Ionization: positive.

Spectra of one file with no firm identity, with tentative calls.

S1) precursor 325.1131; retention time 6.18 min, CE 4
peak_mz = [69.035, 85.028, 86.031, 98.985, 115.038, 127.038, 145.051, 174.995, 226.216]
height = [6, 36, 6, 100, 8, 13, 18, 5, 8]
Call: Composition C12H21O10+; not identified further. Some main peaks are unassigned, so the spectrum may be mixed.

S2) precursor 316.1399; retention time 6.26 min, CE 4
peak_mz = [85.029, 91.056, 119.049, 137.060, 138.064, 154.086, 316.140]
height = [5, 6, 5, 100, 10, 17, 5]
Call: By mass alone: 137.060 C8H9O2+, 85.029 C4H5O2+. No formula scored well. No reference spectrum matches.

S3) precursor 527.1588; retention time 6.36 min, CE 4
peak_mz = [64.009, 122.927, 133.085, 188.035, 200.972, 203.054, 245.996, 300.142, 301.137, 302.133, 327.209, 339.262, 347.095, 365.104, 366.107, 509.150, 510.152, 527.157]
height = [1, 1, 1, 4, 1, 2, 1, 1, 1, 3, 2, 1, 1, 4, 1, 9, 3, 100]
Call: Neutral losses: H2O to 509.150, C6H12O6 to 347.095, C12H20O10 to 203.054. Formula candidates: C23H28N4NaO7S+ (score 0.09, explains 81%). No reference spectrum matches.

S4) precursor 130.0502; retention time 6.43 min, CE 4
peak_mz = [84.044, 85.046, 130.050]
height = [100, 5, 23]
ion = ["C4H6NO+ loss of CH2O2", "", "C5H8NO3+ (precursor)"]
Call: Ion C5H8NO3+, likely [M+H]+ of C5H7NO3; structure open.
Possible structures for C5H7NO3 [M+H]+ (probability): 0.32 Pyroglutamic acid, O=C1CCC(C(=O)O)N1; 0.04 4-Oxoproline, O=C1CNC(C(=O)O)C1; 0.03 (3-methyl-4-oxoazetidin-2-yl) formate, CC1C(=O)NC1OC=O; 0.61 something else

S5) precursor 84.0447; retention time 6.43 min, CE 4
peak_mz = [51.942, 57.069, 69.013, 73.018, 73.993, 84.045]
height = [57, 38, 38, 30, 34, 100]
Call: Best ion formula, uncertain: C4H6NO+. Possibly formed in the source.

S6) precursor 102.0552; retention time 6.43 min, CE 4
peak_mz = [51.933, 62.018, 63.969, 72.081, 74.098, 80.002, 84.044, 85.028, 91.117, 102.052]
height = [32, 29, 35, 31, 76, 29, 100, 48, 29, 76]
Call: Composition C4H8NO2+; not identified further. Possibly formed in the source.

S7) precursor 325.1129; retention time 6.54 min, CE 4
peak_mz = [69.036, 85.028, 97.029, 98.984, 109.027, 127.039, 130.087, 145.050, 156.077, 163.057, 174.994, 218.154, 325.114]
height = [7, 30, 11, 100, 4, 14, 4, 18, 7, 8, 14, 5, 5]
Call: Composition C12H21O10+; not identified further. Some main peaks are unassigned, so the spectrum may be mixed.

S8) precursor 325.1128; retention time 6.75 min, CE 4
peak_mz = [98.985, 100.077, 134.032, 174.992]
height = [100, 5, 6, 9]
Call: Best ion formula, uncertain: C12H21O10+. A better scan would help confirm this. Some main peaks are unassigned, so the spectrum may be mixed.

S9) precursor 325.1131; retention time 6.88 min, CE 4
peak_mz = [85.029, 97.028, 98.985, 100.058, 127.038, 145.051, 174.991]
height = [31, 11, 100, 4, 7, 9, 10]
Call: Best ion formula, uncertain: C12H21O10+. Some main peaks are unassigned, so the spectrum may be mixed.

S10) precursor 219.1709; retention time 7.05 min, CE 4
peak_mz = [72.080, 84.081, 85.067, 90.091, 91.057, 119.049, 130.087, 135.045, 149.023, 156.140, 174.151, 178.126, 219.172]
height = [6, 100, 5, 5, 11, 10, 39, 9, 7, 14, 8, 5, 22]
ion = ["C4H10N+", "C5H10N+", "", "C4H12NO+", "", "C8H7O+", "C6H12NO2+ loss of C4H11NO", "", "", "", "", "", "C10H23N2O3+ (precursor)"]
Call: Best ion formula, uncertain: C10H23N2O3+. This spectrum alone may not be enough to confirm it.

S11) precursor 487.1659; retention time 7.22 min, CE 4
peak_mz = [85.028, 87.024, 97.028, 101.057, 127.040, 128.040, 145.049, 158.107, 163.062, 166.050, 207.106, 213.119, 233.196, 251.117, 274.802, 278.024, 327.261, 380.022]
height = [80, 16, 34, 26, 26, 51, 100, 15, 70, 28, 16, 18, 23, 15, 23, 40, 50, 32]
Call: Composition C18H31O15+; not identified further. Some main peaks are unassigned, so the spectrum may be mixed.

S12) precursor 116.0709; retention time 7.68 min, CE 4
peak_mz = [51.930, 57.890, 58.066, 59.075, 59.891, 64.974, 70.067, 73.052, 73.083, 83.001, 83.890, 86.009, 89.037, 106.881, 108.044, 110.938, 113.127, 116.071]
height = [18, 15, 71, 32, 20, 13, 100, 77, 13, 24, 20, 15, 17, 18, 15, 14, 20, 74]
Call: Best ion formula, uncertain: C5H10NO2+. Possibly formed in the source.

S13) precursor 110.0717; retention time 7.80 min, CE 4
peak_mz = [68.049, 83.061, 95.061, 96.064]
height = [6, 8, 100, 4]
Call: Composition C5H8N3+; not identified further. Possibly formed in the source.

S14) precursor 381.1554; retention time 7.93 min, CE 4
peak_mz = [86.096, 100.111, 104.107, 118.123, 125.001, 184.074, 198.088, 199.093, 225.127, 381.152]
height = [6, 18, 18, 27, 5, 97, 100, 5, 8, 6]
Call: By mass alone: 118.123 C6H16NO+, 104.107 C5H14NO+, 86.096 C5H12N+. Commonly read as 104.107 (choline), though other structures fit. No formula scored well. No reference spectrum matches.

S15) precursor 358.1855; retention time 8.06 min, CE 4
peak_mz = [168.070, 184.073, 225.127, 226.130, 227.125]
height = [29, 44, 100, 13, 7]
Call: Formula candidates: C17H28NO7+ (score 0.19, explains 60%). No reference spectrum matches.

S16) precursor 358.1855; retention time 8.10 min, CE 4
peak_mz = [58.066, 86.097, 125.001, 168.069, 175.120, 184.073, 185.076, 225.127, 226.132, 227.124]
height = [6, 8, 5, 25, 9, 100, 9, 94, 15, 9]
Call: By mass alone: 86.097 C5H12N+, 58.066 C3H8N+. Formula candidates: C17H28NO7+ (score 0.17, explains 54%). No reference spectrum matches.

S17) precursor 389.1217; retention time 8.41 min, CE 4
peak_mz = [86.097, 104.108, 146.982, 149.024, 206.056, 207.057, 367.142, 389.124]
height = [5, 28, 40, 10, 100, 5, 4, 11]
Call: By mass alone: 104.108 C5H14NO+, 86.097 C5H12N+. Commonly read as 104.108 (choline), though other structures fit. No formula scored well. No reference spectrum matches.
